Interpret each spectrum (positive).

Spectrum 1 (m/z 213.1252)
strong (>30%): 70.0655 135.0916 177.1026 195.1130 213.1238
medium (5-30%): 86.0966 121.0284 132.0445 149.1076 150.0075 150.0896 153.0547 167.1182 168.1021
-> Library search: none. No confident formula. By mass alone: 167.1182 C9H15N2O+, 153.0547 C8H9O3+, 149.1076 C9H13N2+, 135.0916 C8H11N2+, 86.0966 C5H12N+, 70.0655 C4H8N+. Possible markers: 86.0966 (leucine or isoleucine immonium), 70.0655 (proline immonium). Elutes at 1.0 min.

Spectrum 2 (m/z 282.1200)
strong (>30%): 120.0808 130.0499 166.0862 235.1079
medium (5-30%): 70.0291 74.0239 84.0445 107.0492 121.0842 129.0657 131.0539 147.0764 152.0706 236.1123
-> Likely formula C11H15N5O4 ([M+H]+, ion C11H16N5O4+). Elutes at 1.0 min.
Peaks: 166.0862 C9H12NO2+; 152.0706 C8H10NO2+; 147.0764 C5H11N2O3+; 130.0499 C5H8NO3+; 129.0657 C5H9N2O2+; 120.0808 C8H10N+; 107.0492 C7H7O+; 84.0445 C4H6NO+; 74.0239 C2H4NO2+; 70.0291 C3H4NO+

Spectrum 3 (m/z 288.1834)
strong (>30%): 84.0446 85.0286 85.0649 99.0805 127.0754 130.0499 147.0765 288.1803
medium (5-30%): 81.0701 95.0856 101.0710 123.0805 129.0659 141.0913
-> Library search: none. No confident formula. By mass alone: 101.0710 C4H9N2O+, 95.0856 C7H11+, 85.0649 C5H9O+, 85.0286 C4H5O2+, 84.0446 C4H6NO+, 81.0701 C6H9+. Possible markers: 84.0446 (glutamate or glutamine fragment). Elutes at 1.0 min.

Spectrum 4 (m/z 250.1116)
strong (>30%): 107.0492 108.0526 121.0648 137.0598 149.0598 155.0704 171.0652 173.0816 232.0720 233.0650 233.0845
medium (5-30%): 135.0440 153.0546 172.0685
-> Best ion formula, uncertain: C10H20NO4S+. A better scan would help confirm this. Elutes at 1.0 min.
Peaks: 233.0845 C10H17O4S+ loss of NH3; 173.0816 C8H13O4+ loss of C2H7NS; 171.0652 C8H11O4+ loss of C2H9NS; 155.0704 C8H11O3+ loss of C2H9NOS; 153.0546 C8H9O3+ loss of C2H11NOS; 149.0598 C9H9O2+; 137.0598 C8H9O2+; 135.0440 C8H7O2+; 121.0648 C8H9O+; 107.0492 C7H7O+

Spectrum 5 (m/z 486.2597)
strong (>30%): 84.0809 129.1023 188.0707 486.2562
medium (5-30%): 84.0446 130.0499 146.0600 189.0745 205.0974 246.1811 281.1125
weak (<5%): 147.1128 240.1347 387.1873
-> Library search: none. Tentative formulas, best first: C26H36N3O6+ (score 0.21, explains 96%). By mass alone: 130.0499 C5H8NO3+, 84.0809 C5H10N+, 84.0446 C4H6NO+. Possible markers: 84.0809 (lysine or pipecolate immonium). Elutes at 1.0 min.

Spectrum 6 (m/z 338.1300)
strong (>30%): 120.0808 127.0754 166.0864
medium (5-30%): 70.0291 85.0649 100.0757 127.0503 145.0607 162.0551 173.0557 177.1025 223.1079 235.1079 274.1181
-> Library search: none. No confident formula. By mass alone: 173.0557 C6H9N2O4+, 145.0607 C5H9N2O3+, 127.0503 C5H7N2O2+, 120.0808 C8H10N+, 85.0649 C5H9O+, 70.0291 C3H4NO+. Possible markers: 120.0808 (phenylalanine immonium). Elutes at 1.0 min.

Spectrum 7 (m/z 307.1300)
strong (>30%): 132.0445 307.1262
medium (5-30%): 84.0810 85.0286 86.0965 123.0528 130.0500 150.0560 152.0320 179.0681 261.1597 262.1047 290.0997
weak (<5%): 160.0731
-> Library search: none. No confident formula. By mass alone: 130.0500 C5H8NO3+, 86.0965 C5H12N+, 85.0286 C4H5O2+, 84.0810 C5H10N+. Elutes at 1.0 min.

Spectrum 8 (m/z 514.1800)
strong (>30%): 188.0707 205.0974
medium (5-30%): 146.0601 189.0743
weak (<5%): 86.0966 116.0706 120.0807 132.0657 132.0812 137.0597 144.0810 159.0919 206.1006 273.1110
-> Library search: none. Tentative formulas, best first: C29H28N3O4S+ (score 0.09, explains 100%). Elutes at 1.0 min.

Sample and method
Organism or sample type: Homo sapiens
Acquired on: Q Exactive
Study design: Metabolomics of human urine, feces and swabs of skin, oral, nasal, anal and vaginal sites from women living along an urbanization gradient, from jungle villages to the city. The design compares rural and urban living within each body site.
Sample metadata: extract: methanol; method: C18 positive ESI, Q Exactive; material: urine; clinical group: healthy
Project: Amerindians UrbanizationGradient
